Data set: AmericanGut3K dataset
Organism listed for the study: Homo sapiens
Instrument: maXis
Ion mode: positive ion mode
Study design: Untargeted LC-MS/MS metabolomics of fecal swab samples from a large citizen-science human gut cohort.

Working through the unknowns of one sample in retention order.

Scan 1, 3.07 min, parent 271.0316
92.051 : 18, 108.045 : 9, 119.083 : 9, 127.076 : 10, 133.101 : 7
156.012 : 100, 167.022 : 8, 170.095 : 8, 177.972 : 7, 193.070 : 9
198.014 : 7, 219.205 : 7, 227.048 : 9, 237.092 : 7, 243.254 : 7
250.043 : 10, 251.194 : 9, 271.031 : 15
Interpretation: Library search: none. Formula: undetermined. Small ions: 108.045 C6H6NO+.

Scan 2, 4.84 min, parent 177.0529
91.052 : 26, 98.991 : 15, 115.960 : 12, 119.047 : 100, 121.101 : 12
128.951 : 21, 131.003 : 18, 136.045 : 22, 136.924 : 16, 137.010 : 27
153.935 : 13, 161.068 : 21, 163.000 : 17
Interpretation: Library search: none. Formula: undetermined. Losses from the precursor: C3H2O3 to 91.052.

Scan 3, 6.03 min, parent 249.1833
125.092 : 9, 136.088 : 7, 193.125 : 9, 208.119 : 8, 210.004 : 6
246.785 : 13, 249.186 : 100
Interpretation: Ion formula probably C16H25O2+. This scan alone may not settle the call.

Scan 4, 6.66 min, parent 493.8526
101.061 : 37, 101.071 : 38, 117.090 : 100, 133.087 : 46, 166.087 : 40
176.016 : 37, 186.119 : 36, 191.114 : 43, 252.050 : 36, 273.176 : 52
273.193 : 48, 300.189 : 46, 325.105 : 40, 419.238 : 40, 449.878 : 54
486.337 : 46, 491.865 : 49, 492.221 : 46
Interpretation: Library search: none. Formula: undetermined. Small ions: 166.087 C9H12NO2+, 101.071 C4H9N2O+.
